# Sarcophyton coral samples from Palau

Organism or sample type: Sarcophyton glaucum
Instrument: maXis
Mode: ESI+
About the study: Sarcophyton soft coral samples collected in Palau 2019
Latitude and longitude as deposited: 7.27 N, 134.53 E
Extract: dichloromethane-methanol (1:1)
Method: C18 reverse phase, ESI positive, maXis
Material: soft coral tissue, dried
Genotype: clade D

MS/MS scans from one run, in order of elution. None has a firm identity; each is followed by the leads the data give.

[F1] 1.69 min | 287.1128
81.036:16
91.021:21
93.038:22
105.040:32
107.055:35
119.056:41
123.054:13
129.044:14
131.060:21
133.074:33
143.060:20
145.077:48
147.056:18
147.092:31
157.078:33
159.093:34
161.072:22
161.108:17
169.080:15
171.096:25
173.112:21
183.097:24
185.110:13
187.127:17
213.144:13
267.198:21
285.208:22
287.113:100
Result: By mass alone: 161.108 C10H13N2+.

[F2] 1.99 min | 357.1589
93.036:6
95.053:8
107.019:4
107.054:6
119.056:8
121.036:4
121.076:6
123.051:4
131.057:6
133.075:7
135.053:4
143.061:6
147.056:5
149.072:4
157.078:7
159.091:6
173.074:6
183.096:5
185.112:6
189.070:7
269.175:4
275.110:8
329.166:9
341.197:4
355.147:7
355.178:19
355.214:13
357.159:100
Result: Unassigned.

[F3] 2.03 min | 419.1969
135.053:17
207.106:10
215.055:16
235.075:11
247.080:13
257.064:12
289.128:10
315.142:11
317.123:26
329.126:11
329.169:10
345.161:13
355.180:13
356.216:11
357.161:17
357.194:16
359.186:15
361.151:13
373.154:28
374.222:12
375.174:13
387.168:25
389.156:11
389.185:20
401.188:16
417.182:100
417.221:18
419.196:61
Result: Tentative composition C25H27N2O4+.

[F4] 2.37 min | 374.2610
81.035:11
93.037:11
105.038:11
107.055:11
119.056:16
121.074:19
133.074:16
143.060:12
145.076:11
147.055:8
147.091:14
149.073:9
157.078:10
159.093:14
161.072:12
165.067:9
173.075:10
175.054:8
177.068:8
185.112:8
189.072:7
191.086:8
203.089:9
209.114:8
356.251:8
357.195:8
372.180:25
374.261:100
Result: Unassigned.

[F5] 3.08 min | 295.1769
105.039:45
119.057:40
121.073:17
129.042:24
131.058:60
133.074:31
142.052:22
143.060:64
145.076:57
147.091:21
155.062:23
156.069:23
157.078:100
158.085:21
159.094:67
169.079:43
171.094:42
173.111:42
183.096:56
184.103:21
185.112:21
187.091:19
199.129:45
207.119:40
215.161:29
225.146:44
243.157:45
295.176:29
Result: Not annotated.

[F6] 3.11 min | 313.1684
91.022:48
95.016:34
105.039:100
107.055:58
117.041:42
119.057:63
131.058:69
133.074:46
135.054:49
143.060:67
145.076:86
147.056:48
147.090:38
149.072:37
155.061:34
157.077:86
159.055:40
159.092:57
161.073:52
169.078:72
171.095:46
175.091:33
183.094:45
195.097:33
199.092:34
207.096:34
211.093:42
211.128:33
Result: By mass alone: 155.061 C10H7N2+.

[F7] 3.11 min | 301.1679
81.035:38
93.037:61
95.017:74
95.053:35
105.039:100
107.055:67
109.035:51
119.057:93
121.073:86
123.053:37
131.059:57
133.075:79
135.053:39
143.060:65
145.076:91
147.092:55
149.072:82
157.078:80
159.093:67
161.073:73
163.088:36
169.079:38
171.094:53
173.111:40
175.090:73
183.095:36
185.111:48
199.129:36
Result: Unknown.

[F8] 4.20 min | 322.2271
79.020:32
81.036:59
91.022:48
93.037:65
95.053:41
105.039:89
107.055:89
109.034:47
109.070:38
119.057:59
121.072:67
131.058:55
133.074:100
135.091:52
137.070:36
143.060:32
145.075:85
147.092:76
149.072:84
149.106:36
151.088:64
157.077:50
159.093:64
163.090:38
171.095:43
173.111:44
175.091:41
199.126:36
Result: Unknown.

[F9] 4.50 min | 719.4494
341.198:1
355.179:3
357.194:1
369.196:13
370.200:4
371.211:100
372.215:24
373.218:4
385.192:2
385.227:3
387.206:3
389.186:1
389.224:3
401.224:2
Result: Candidate ion formulas, none certain: C39H63N2O10+ 0.20.

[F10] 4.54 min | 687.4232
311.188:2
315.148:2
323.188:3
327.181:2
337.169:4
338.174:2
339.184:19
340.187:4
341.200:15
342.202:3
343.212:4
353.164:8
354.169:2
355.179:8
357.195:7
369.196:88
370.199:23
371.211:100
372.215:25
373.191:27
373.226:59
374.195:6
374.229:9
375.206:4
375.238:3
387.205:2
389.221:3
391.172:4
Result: Candidate ion formulas, none certain: C38H59N2O9+ 0.19.

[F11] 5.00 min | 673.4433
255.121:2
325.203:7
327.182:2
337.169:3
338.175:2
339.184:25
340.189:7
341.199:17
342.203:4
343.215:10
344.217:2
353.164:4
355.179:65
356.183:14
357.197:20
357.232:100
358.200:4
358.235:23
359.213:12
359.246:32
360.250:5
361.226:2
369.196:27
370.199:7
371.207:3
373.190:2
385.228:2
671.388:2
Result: Candidate ion formulas, none certain: C38H61N2O8+ 0.31.

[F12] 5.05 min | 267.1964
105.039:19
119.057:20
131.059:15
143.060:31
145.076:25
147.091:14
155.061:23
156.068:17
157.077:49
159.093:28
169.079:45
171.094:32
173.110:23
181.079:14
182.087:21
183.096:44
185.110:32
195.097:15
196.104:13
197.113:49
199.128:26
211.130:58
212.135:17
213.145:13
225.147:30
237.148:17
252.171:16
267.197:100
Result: Unassigned.

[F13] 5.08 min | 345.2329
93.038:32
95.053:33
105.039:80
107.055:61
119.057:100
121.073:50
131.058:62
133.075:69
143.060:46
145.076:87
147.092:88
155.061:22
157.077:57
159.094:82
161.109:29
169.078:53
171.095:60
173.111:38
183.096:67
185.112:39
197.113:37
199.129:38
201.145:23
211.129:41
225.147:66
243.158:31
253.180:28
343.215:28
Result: By mass alone: 155.061 C10H7N2+.

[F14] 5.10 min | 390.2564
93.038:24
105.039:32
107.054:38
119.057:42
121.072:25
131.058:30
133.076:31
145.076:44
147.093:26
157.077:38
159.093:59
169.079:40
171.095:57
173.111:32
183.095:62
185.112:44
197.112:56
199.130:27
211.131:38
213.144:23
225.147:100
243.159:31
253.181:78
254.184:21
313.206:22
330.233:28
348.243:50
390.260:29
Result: No confident match or formula.

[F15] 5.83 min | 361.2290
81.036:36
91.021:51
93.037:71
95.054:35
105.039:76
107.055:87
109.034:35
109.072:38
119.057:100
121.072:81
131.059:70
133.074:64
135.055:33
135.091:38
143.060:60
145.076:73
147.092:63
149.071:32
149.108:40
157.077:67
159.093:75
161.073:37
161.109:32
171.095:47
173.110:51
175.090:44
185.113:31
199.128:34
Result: By mass alone: 149.108 C9H13N2+.

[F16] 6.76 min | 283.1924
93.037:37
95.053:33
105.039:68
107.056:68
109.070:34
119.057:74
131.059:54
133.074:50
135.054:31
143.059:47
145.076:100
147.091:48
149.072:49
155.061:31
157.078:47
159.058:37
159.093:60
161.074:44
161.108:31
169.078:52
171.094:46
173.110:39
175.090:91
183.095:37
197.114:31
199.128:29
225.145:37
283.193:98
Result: No annotation.

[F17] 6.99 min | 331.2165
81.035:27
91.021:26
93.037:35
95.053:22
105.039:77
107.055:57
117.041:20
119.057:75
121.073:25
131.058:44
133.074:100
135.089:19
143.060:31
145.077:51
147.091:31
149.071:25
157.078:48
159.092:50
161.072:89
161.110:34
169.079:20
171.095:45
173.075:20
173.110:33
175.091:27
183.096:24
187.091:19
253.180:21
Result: Unassigned.

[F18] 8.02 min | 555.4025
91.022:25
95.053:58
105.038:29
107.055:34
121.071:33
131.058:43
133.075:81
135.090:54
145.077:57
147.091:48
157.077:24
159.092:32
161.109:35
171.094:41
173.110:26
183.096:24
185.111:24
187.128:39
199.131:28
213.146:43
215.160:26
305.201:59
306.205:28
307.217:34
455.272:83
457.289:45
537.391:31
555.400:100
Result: Neutral losses: H2O to 537.391.

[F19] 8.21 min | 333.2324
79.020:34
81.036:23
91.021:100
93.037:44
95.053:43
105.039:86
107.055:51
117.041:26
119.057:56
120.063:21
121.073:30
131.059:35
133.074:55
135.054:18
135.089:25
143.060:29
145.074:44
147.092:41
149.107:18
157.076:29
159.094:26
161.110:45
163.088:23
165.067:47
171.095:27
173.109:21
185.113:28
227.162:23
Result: By mass alone: 149.107 C9H13N2+.
